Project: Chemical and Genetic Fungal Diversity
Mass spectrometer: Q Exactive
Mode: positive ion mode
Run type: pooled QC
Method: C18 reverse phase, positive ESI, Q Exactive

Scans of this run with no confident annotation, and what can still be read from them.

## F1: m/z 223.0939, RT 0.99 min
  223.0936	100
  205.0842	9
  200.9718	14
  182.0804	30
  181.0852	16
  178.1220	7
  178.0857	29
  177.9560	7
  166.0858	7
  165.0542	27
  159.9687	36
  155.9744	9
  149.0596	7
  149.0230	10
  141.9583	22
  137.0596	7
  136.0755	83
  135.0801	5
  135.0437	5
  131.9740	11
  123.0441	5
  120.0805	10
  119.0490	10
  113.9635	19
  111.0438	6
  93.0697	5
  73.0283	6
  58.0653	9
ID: Precursor loses H2O to 205.0842. Small ions: 120.0805 C8H10N+, 111.0438 C6H7O2+, 93.0697 C7H9+, 73.0283 C3H5O2+, 58.0653 C3H8N+.

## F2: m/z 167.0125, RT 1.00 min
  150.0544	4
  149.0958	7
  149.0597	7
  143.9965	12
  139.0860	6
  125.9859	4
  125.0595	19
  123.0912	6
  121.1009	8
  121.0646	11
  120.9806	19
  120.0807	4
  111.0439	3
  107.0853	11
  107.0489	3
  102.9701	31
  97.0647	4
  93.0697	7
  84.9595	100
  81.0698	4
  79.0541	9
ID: Likely calcium adduct ion: CaC5H7N2O2+. This scan alone may not settle the call. Estimated probability 0.87.

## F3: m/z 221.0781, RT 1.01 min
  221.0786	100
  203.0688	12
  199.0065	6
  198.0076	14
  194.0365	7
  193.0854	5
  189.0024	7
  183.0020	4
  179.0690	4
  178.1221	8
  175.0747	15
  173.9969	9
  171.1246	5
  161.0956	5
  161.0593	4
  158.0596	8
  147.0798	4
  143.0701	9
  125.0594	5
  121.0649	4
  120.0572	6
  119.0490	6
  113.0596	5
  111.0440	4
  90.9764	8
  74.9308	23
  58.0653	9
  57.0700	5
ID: Composition C10H14NaO4+; not identified further. Another ion of the same compound would help confirm this.

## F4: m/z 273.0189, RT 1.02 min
  273.0181	100 (C11H11Cl2N2O2+ (precursor))
  256.0803	5
  255.0076	33 (C11H9Cl2N2O+ loss of H2O)
  245.0247	3 (C10H11Cl2N2O+ loss of CO)
  238.0706	7
  227.9966	3 (C10H8Cl2NO+ loss of CH3NO)
  220.0385	4
  219.0314	46 (C11H8ClN2O+ loss of H3ClO)
  208.0149	4 (C10H7ClNO2+ loss of CH4ClN)
  194.0366	6 (C10H9ClNO+ loss of CH2ClNO)
  192.0209	4 (C10H7ClNO+ loss of CH4ClNO)
  191.0364	6 (C10H8ClN2+ loss of CH3ClO2)
  190.0732	3
  173.0705	15 (C10H9N2O+ loss of CH2Cl2O)
  164.0700	6 (C9H10NO2+)
  163.0862	65 (C9H11N2O+)
  162.0784	30 (C9H10N2O+•)
  158.0597	15 (C10H8NO+)
  155.0600	10 (C10H7N2+)
  150.0181	3
  146.0596	46 (C9H8NO+)
  145.0756	7 (C9H9N2+)
  130.0648	5 (C9H8N+)
  119.0489	15 (C8H7O+)
  118.0648	59 (C8H8N+)
  91.0539	4 (C7H7+)
  82.9447	7 (CHCl2+)
  72.0807	7
ID: Ion C11H11Cl2N2O2+, likely [M+H]+ of C11H10Cl2N2O2; structure open. Estimated probability 0.78.

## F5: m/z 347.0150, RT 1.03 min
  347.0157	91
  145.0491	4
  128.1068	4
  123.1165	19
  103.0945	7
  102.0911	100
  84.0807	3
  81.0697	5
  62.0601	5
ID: Small ions: 123.1165 C9H15+, 102.0911 C5H12NO+, 81.0697 C6H9+, 62.0601 C2H8NO+.

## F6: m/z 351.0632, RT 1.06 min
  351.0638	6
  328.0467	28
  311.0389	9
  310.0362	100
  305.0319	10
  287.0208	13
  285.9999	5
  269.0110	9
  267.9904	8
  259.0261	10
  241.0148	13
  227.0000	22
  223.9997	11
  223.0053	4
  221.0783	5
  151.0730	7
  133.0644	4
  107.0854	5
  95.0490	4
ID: Likely iron adduct ion: FeC14H19N2O5+. Estimated probability 0.74.

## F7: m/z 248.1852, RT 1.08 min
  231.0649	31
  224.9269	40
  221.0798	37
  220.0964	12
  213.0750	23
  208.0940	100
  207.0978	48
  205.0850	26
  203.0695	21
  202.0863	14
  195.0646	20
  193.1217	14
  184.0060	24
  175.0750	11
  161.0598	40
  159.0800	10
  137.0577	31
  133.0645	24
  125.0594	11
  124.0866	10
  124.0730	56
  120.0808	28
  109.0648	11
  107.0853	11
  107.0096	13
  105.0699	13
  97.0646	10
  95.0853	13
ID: Tentative composition C12H26NO4+. This scan alone may not settle the call. Some main peaks are unassigned, so the spectrum may be mixed.

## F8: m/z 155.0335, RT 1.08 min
  155.0337	18 (C7H7O4+ (precursor))
  137.0593	18
  137.0426	6
  137.0230	42 (C7H5O3+ loss of H2O)
  136.0390	34
  131.9739	28
  127.0386	27 (C6H7O3+ loss of CO)
  113.9634	42
  111.0437	6 (C6H7O2+ loss of CO2)
  110.0314	5
  109.1009	6
  109.0645	11
  109.0281	100 (C6H5O2+ loss of CH2O2)
  95.0853	3
  95.0489	18
  90.9474	8
  81.0697	10
  81.0333	40 (C5H5O+ loss of C2H2O3)
  72.9370	16
  71.0126	5 (C3H3O2+ loss of C4H4O2)
  67.0542	9 (C5H7+ loss of C2O4)
  58.0653	4
  53.0388	7 (C4H5+)
ID: Ion C7H7O4+, likely [M+H]+ of C7H6O4; structure open. Estimated probability 0.87.

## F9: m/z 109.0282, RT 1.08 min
  109.0282	100 (C6H5O2+ (precursor))
  96.0091	2
  87.0039	13
  82.0648	1
  82.0366	2
  81.0697	7
  81.0333	41 (C5H5O+ loss of CO)
  80.0493	2
  79.0541	2
  67.0542	11
  53.0388	21 (C4H5+ loss of C2O2)
ID: Tentatively 5-Hydroxymethyl-2-furancarboxaldehyde, O=Cc1ccc(CO)o1 or a related isomer (C6H6O3, [M+H-H2O]+). Estimated probability 0.55.
Structure candidates, most likely first: 5-Hydroxymethyl-2-furancarboxaldehyde, O=Cc1ccc(CO)o1 as [M+H-H2O]+ 0.27 | 1,4-benzoquinone, O=C1C=CC(=O)C=C1 as [M+H]+ 0.04 | something else 0.69

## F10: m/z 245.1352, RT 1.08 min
  227.1245	21 (C8H15N6O2+ loss of H2O)
  213.1089	4
  204.0708	4
  203.0670	12
  195.0985	64 (C7H11N6O+ loss of CH6O2)
  181.0830	4 (C6H9N6O+ loss of C2H8O2)
  166.0922	3
  165.0879	100 (C6H9N6+ loss of C2H8O3)
  163.0724	5 (C6H7N6+ loss of C2H10O3)
  151.0723	29
ID: Tentative composition C8H17N6O3+. Estimated probability 0.70.
Structure candidates for C8H16N6O3 [M+H]+, most likely first: COCNc1nc(NCO)nc(NCOC)n1 0.30 | COCN(COC)c1nc(N)nc(NCO)n1 0.18 | something else 0.52

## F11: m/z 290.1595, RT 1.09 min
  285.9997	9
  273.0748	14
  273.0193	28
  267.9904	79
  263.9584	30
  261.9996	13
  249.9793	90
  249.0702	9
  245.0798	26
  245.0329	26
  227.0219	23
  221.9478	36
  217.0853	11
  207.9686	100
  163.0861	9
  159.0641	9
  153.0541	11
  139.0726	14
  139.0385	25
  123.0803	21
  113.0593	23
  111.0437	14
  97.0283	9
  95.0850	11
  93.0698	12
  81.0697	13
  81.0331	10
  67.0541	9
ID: Composition C13H24NO6+; not identified further. This scan alone may not settle the call. Some main peaks are unassigned, so the spectrum may be mixed.

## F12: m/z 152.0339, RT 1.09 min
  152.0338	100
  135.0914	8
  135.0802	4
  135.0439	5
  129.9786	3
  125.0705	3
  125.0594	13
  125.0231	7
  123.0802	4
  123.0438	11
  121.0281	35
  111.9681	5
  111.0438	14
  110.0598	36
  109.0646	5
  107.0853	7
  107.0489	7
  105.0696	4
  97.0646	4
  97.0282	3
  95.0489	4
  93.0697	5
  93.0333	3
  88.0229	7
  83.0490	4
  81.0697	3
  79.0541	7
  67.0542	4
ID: Precursor loses HCN to 125.0231. Small ions: 125.0231 C6H5O3+, 97.0282 C5H5O2+, 93.0333 C6H5O+.

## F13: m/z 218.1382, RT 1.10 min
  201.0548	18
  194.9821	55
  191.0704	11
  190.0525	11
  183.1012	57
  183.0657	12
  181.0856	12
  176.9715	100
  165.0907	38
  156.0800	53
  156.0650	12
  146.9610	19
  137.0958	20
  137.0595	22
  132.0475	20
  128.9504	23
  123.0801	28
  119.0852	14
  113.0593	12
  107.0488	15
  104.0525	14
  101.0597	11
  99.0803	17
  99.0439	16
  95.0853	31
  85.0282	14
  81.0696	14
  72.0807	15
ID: Ion C10H20NO4+, likely [M+NH4]+ of C10H16O4; structure open.

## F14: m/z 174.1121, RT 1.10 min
  174.1118	46 (C8H16NO3+ (precursor))
  156.1380	12
  147.0802	12
  146.0596	43
  139.0748	15 (C8H11O2+ loss of H2O + NH3)
  137.0595	18
  132.0474	37
  128.1067	17 (C7H14NO+ loss of CH2O2)
  127.0750	25 (C7H11O2+ loss of CH5NO)
  119.0851	13
  114.0628	13
  113.0594	63 (C6H9O2+ loss of C2H7NO)
  111.0803	17 (C7H11O+ loss of CH5NO2)
  110.1042	19
  109.1010	100
  109.0646	23 (C7H9O+ loss of CH7NO2)
  105.0695	14
  104.0527	18
  95.0853	14 (C7H11+ loss of CH5NO3)
  95.0489	15 (C6H7O+ loss of C2H9NO2)
  90.0547	12 (C3H8NO2+ loss of C5H8O)
  86.0962	34 (C5H12N+ loss of C3H4O3)
  85.0646	18 (C5H9O+ loss of C3H7NO2)
  83.0854	12 (C6H11+ loss of C2H5NO3)
  81.0697	23 (C6H9+ loss of C2H7NO3)
  71.0491	48 (C4H7O+)
  70.0650	14 (C4H8N+)
  67.0542	77 (C5H7+)
ID: Composition C8H16NO3+; not identified further. Estimated probability 0.99.

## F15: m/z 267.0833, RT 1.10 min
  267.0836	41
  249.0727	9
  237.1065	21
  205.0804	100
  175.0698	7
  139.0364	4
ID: Composition C11H16NaO6+; not identified further. Another ion of the same compound would help confirm this. Some main peaks are unassigned, so the spectrum may be mixed.

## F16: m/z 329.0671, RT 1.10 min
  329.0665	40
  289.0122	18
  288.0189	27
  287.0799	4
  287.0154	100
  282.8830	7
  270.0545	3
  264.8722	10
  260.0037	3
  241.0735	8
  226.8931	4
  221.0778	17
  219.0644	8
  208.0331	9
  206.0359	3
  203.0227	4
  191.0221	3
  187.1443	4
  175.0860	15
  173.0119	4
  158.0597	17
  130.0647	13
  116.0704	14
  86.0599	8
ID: Small ions: 130.0647 C9H8N+, 116.0704 C5H10NO2+, 86.0599 C4H8NO+.

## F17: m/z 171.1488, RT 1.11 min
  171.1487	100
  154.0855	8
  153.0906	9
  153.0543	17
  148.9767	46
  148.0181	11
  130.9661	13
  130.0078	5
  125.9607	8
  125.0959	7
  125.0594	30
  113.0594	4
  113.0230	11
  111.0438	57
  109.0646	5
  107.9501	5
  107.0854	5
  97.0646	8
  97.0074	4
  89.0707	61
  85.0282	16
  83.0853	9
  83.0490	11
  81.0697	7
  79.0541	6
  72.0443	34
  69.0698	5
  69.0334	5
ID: Tentative composition C9H19N2O+.

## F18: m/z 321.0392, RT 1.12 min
  303.0281	4
  286.0201	4
  285.0186	63 (C12H11Cl2N2O2+ loss of 2 H2O)
  274.0235	6
  273.0186	100 (C11H11Cl2N2O2+ loss of CH4O2)
  270.0279	15
  267.0086	3
  258.0068	3
  255.9895	15
  255.0078	12 (C11H9Cl2N2O+ loss of CH6O3)
  252.0175	12 (C9H12Cl2NO3+ loss of C3H3NO)
  240.0170	3
  226.0379	15 (C11H11ClO3+•)
  219.0312	13 (C11H8ClN2O+)
  208.0280	7 (C8H12Cl2NO+)
  206.0359	9 (C11H9ClNO+)
  185.0699	3
  176.0701	9 (C10H10NO2+)
  175.0862	8 (C10H11N2O+)
  173.0705	5 (C10H9N2O+)
  163.0861	11 (C9H11N2O+)
  162.0786	6
  158.0598	17 (C10H8NO+)
  155.0595	3
  146.0598	12 (C9H8NO+)
  134.0597	4
  130.0652	8 (C9H8N+)
  118.0650	9 (C8H8N+)
ID: Tentatively NC(=O)c1ccc(C(O)C(CO)NC(=O)C(Cl)Cl)cc1 or a related isomer (C12H14Cl2N2O4, [M+H]+). Estimated probability 0.51.
Structure candidates for C12H14Cl2N2O4 [M+H]+, most likely first: NC(=O)c1ccc(C(O)C(CO)NC(=O)C(Cl)Cl)cc1 0.36 | O=CNc1ccc(C(O)C(CO)NC(=O)C(Cl)Cl)cc1 (in silico) 0.03 | something else 0.61

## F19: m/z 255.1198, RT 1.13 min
  255.1195	100 (C11H20NaO5+ (precursor))
  238.0705	6
  237.2200	5
  237.0731	5
  236.0987	6
  219.2096	6
  219.0311	9
  197.0808	6
  179.0698	5
  151.0748	5 (C9H11O2+)
  150.0183	6
  149.1319	5
  139.0386	4 (C7H7O3+)
  135.1163	6 (C10H15+)
  121.1006	5 (C9H13+)
  109.1007	5 (C8H13+)
  107.0851	5 (C8H11+)
  97.1009	6 (C7H13+)
  95.0851	7 (C7H11+)
  93.0695	5 (C7H9+)
  85.1010	4 (C6H13+)
  83.0853	7 (C6H11+)
  81.0698	7 (C6H9+)
  74.0964	23
  71.0854	5 (C5H11+)
  69.0698	11 (C5H9+)
  57.0701	8 (C4H9+)
  55.0545	5 (C4H7+)
ID: Tentative composition C11H20NaO5+. The call may need more than this one scan. Estimated probability 0.76.
